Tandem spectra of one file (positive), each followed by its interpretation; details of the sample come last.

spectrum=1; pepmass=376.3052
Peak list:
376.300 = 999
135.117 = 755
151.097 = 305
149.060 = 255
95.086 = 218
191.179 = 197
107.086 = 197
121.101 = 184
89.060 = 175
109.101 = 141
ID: Candidate ion formulas, none certain: C20H42NO5+, score 0.60. If C20H42NO5+: main product ions: 191.179 C14H23+, 151.097 C6H15O4+, 149.060 C9H9O2+, 135.117 C10H15+, 121.101 C9H13+, 109.101 C8H13+, 107.086 C8H11+, 95.086 C7H11+. Eluted at 10.0 min.

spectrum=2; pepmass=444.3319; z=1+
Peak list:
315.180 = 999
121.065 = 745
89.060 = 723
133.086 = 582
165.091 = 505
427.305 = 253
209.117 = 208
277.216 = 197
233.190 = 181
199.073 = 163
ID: Likely CC(C)(C)CC(C)(C)c1ccc(OCCOCCOCCOCCOCCO)cc1 (C24H42O6, [M+NH4]+). Class: Benzene and substituted derivatives. Eluted at 10.5 min.
Structure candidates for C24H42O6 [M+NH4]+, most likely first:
CC(C)(C)CC(C)(C)c1ccc(OCCOCCOCCOCCOCCO)cc1, p=0.76
not listed, p=0.24
Peak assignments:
m/z 427.305 C24H43O6+ loss of NH3
m/z 315.180 C16H27O6+ (piece *c1ccc(OCCOCCOCCOCCOCCO)cc1)
m/z 233.190 C16H25O+ (piece *CCOc1ccc(C(C)(C)CC(C)(C)C)cc1)
m/z 209.117 C12H17O3+
m/z 165.091 C10H13O2+
m/z 121.065 C8H9O+

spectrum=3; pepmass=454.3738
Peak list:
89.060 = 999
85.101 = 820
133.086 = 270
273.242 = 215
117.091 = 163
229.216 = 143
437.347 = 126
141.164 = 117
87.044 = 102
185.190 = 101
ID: [M+NH4]+ of C23H48O7; a weak lead is CCCCCCCCCCCOCCOCCOCCOCCOCCOCCO or something close to it. Class: Organooxygen compounds. Eluted at 10.6 min.
Peak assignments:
m/z 437.347 C23H49O7+ loss of NH3
m/z 229.216 C14H29O2+
m/z 185.190 C12H25O+
m/z 141.164 C10H21+
m/z 133.086 C6H13O3+
m/z 117.091 C6H13O2+
m/z 89.060 C4H9O2+
m/z 87.044 C4H7O2+
m/z 85.101 C6H13+

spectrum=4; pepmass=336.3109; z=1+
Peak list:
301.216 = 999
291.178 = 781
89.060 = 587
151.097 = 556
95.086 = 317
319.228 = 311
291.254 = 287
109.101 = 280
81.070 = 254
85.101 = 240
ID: The ion is C18H42NO4+. Eluted at 10.3 min.
Peak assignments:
m/z 291.254 C16H35O4+ loss of C2H7N
m/z 151.097 C6H15O4+ loss of C12H27N
m/z 109.101 C8H13+
m/z 95.086 C7H11+
m/z 85.101 C6H13+
m/z 81.070 C6H9+

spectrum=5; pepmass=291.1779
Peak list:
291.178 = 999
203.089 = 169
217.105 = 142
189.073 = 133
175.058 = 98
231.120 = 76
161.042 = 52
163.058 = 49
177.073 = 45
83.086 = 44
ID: Best ion formula, uncertain: C18H27OS+. Eluted at 10.4 min.
Peak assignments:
m/z 291.178 C18H27OS+ (precursor)
m/z 231.120 C15H19S+ loss of C3H8O
m/z 217.105 C14H17S+ loss of C4H10O
m/z 203.089 C13H15S+ loss of C5H12O
m/z 189.073 C12H13S+ loss of C6H14O
m/z 177.073 C11H13S+ loss of C7H14O
m/z 175.058 C11H11S+ loss of C7H16O
m/z 163.058 C10H11S+ loss of C8H16O
m/z 161.042 C10H9S+ loss of C8H18O
m/z 83.086 C6H11+

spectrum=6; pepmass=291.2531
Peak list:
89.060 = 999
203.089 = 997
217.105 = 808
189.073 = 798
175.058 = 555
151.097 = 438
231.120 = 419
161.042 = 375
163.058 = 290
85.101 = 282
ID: Best ion formula, uncertain: C16H35O4+. This scan alone may not settle the call. Eluted at 10.4 min.

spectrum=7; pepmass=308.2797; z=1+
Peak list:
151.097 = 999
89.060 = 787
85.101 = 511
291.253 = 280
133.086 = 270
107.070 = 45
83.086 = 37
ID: [M+NH4]+ of C16H34O4; a weak lead is 2-[2-(2-decoxyethoxy)ethoxy]ethanol, CCCCCCCCCCOCCOCCOCCO or something close to it. Class: Organooxygen compounds. Eluted at 10.2 min.
Structure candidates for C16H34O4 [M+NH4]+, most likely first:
2-[2-(2-decoxyethoxy)ethoxy]ethanol, CCCCCCCCCCOCCOCCOCCO, p=0.56
2-[2-[2-(8-methylnonoxy)ethoxy]ethoxy]ethanol, CC(C)CCCCCCCOCCOCCOCCO, p=0.11
not listed, p=0.33
Peak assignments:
m/z 291.253 C16H35O4+ loss of NH3
m/z 151.097 C6H15O4+ loss of C10H23N
m/z 107.070 C4H11O3+
m/z 85.101 C6H13+

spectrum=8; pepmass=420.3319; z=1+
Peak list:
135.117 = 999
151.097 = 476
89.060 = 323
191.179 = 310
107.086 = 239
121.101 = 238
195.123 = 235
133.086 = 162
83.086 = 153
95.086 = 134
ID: C22H46NO6+; most likely C22H42O6 as [M+NH4]+. No structure assigned. Eluted at 9.9 min.
Peak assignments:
m/z 195.123 C8H19O5+
m/z 191.179 C14H23+
m/z 151.097 C6H15O4+
m/z 135.117 C10H15+
m/z 121.101 C9H13+
m/z 107.086 C8H11+
m/z 95.086 C7H11+
m/z 83.086 C6H11+

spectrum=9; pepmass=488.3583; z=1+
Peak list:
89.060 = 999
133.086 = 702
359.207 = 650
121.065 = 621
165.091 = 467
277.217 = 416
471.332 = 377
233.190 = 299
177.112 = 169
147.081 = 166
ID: Likely CC(C)(C)CC(C)(C)c1ccc(OCCOCCOCCOCCOCCOCCO)cc1 (C26H46O7, [M+NH4]+). Class: Benzene and substituted derivatives. Eluted at 10.6 min.
Structure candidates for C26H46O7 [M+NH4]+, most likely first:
CC(C)(C)CC(C)(C)c1ccc(OCCOCCOCCOCCOCCOCCO)cc1, p=0.77
not listed, p=0.23
Peak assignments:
m/z 471.332 C26H47O7+ loss of NH3
m/z 359.207 C18H31O7+ (piece *c1ccc(OCCOCCOCCOCCOCCOCCO)cc1)
m/z 233.190 C16H25O+ (piece *CCOc1ccc(C(C)(C)CC(C)(C)C)cc1)
m/z 165.091 C10H13O2+
m/z 147.081 C10H11O+
m/z 121.065 C8H9O+

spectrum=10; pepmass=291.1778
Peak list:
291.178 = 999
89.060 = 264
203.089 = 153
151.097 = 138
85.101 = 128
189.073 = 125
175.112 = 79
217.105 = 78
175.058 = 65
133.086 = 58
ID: Best ion formula, uncertain: C18H27OS+. This scan alone may not settle the call. Eluted at 10.3 min.
Peak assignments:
m/z 291.178 C18H27OS+ (precursor)
m/z 217.105 C14H17S+ loss of C4H10O
m/z 203.089 C13H15S+ loss of C5H12O
m/z 189.073 C12H13S+ loss of C6H14O
m/z 175.112 C12H15O+ loss of C6H12S
m/z 175.058 C11H11S+ loss of C7H16O
m/z 85.101 C6H13+

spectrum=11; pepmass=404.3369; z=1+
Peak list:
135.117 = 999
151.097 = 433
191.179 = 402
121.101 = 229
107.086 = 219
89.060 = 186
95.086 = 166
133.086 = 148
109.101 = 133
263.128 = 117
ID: Candidate ion formulas, none certain: C22H46NO5+, score 0.69. The first would be C22H42O5 as [M+NH4]+. If C22H46NO5+: fragments: 191.179 C14H23+, 151.097 C6H15O4+, 135.117 C10H15+, 121.101 C9H13+, 109.101 C8H13+, 107.086 C8H11+, 95.086 C7H11+. Eluted at 9.8 min.

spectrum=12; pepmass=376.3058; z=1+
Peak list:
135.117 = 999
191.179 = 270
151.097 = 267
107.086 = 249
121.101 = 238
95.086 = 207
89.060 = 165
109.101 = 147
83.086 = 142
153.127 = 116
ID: C20H42NO5+; most likely C20H38O5 as [M+NH4]+. No structure assigned. Eluted at 9.9 min.
Peak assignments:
m/z 191.179 C14H23+ loss of C6H19NO5
m/z 153.127 C10H17O+
m/z 151.097 C6H15O4+
m/z 135.117 C10H15+
m/z 121.101 C9H13+
m/z 109.101 C8H13+
m/z 107.086 C8H11+
m/z 95.086 C7H11+
m/z 83.086 C6H11+

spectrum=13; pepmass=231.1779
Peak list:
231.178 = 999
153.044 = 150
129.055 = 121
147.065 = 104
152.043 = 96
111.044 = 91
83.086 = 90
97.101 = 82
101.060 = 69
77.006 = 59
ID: Best ion formula, uncertain: C13H27OS+. Eluted at 10.0 min.

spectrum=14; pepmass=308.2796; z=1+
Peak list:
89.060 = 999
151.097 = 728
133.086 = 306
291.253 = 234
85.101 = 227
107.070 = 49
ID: [M+NH4]+ of C16H34O4; a weak lead is 2-[2-(2-decoxyethoxy)ethoxy]ethanol, CCCCCCCCCCOCCOCCOCCO or something close to it. Class: Organooxygen compounds. Eluted at 10.5 min.
Structure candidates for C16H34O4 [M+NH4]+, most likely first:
2-[2-(2-decoxyethoxy)ethoxy]ethanol, CCCCCCCCCCOCCOCCOCCO, p=0.56
2-[2-[2-(8-methylnonoxy)ethoxy]ethoxy]ethanol, CC(C)CCCCCCCOCCOCCOCCO, p=0.11
not listed, p=0.33
Peak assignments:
m/z 291.253 C16H35O4+ loss of NH3
m/z 151.097 C6H15O4+ loss of C10H23N
m/z 107.070 C4H11O3+
m/z 85.101 C6H13+

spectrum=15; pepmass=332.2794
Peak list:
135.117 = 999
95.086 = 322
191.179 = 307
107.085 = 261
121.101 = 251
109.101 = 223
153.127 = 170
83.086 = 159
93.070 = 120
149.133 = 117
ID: C18H38NO4+; most likely C18H34O4 as [M+NH4]+. No structure assigned. Eluted at 9.9 min.
Structure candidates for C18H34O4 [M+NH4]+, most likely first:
CC(C)CC(C)(C#CC(C)(CC(C)C)OCCO)OCCO, p=0.29
not listed, p=0.71
Peak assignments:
m/z 153.127 C10H17O+ loss of C8H21NO3
m/z 149.133 C11H17+ loss of C7H21NO4
m/z 135.117 C10H15+ loss of C8H23NO4
m/z 121.101 C9H13+
m/z 109.101 C8H13+
m/z 107.085 C8H11+
m/z 95.086 C7H11+
m/z 93.070 C7H9+
m/z 83.086 C6H11+

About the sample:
Source given for the study: environmental samples
Acquired on: Q Exactive
Study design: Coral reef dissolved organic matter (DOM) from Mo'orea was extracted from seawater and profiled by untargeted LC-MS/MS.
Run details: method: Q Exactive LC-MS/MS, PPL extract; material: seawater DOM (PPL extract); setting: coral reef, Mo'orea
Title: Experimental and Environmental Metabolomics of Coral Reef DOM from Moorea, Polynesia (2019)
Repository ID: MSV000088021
